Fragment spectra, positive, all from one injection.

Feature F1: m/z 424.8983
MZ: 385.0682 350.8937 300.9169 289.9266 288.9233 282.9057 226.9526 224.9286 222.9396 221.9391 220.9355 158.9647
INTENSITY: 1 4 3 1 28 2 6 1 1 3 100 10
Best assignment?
Reads as inorganic or metal-containing ion. Eluted at 2377 s.

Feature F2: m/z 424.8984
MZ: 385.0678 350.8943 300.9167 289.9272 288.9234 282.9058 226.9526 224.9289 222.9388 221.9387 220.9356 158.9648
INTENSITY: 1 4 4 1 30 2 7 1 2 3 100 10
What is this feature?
Reads as inorganic or metal-containing ion. Eluted at 2411 s.

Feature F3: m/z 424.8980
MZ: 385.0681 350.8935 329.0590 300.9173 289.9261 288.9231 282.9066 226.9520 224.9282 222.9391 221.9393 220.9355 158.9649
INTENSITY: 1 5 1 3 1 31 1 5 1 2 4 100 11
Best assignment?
Reads as inorganic or metal-containing ion. Eluted at 2475 s.

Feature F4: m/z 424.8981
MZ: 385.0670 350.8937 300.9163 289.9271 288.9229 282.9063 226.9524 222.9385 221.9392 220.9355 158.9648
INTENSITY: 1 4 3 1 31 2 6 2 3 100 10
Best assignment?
Reads as inorganic or metal-containing ion. Eluted at 2510 s.

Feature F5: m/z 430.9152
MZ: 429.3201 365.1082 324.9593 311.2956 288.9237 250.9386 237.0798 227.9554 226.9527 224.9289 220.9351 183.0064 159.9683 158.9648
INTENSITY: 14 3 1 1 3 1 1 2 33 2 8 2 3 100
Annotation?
Reads as inorganic or metal-containing ion. Eluted at 2519 s.

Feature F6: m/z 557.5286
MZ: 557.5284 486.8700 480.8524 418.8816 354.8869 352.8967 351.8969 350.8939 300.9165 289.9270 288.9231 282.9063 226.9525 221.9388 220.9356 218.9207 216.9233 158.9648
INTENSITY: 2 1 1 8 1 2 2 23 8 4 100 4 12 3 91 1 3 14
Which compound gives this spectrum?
Reads as inorganic or metal-containing ion. Eluted at 2524 s.

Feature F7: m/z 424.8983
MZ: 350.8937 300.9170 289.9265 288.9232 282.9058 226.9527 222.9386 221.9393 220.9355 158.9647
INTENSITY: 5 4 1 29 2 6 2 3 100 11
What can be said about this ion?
Reads as inorganic or metal-containing ion. Eluted at 2562 s.

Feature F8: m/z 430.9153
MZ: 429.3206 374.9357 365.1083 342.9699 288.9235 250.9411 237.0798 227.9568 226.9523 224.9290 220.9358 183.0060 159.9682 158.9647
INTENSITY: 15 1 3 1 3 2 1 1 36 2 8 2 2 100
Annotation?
Reads as inorganic or metal-containing ion. Eluted at 2597 s.

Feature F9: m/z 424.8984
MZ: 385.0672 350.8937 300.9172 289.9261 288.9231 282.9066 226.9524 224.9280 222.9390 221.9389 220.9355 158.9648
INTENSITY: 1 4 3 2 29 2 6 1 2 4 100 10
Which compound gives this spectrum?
Reads as inorganic or metal-containing ion. Eluted at 2616 s.

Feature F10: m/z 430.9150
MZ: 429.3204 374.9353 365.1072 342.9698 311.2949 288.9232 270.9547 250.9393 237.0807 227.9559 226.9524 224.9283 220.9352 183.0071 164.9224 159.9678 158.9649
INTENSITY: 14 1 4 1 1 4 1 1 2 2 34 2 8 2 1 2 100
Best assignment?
Reads as inorganic or metal-containing ion. Eluted at 2647 s.

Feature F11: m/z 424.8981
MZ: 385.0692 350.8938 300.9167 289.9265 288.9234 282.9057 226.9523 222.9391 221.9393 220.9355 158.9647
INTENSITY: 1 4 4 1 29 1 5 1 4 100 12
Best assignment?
Reads as inorganic or metal-containing ion. Eluted at 2671 s.

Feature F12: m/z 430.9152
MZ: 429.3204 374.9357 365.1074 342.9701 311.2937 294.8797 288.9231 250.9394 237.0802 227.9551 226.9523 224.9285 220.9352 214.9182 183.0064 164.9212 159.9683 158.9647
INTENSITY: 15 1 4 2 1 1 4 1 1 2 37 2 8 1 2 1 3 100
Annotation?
Reads as inorganic or metal-containing ion. Eluted at 2710 s.

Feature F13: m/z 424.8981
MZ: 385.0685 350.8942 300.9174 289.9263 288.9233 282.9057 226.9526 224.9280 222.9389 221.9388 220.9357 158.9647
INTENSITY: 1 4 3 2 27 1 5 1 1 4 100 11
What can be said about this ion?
Reads as inorganic or metal-containing ion. Eluted at 2721 s.

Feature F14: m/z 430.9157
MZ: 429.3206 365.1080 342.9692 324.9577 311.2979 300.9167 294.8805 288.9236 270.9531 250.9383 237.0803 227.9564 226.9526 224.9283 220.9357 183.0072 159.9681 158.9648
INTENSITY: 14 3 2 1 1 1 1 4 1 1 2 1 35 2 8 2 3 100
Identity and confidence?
Reads as inorganic or metal-containing ion. Eluted at 2753 s.

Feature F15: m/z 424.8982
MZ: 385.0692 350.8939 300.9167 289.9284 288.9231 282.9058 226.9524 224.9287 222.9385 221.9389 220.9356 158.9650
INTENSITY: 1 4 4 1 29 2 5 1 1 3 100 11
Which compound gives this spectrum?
Reads as inorganic or metal-containing ion. Eluted at 2763 s.

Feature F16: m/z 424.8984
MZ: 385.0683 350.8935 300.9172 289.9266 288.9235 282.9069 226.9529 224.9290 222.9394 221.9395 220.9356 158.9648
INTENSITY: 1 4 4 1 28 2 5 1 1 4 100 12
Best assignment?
Reads as inorganic or metal-containing ion. Eluted at 2808 s.

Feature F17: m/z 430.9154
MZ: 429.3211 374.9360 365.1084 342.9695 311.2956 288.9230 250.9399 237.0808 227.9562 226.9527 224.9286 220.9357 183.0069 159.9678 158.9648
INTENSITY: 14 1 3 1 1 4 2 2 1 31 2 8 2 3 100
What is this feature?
Reads as inorganic or metal-containing ion. Eluted at 2810 s.

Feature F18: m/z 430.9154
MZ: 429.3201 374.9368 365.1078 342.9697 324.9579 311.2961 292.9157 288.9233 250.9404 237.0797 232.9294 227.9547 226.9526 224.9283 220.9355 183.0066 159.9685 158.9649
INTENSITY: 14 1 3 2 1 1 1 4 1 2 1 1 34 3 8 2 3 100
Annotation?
Reads as inorganic or metal-containing ion. Eluted at 2859 s.

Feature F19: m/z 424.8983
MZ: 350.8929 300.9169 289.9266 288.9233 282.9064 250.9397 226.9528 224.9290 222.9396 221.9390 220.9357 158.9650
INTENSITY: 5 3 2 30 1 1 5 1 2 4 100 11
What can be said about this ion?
Reads as inorganic or metal-containing ion. Eluted at 2870 s.

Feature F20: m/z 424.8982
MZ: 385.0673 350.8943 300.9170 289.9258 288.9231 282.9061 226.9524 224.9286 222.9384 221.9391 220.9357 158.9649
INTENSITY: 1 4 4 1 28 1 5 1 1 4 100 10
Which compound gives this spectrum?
Reads as inorganic or metal-containing ion. Eluted at 2907 s.

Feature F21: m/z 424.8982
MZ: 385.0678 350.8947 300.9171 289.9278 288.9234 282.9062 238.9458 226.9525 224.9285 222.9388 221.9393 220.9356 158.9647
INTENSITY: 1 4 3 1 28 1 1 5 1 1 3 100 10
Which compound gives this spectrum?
Reads as inorganic or metal-containing ion. Eluted at 2957 s.

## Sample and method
Organism: Nocardia
MS platform: maXis
Preparation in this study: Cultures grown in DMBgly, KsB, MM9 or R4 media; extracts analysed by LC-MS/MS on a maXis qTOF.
Run details: strain: IFM0406
Dataset: Dataset Creation from GNPS Molcular Networking - Pseudomonas, streptomycetes, and Nocardia spp.
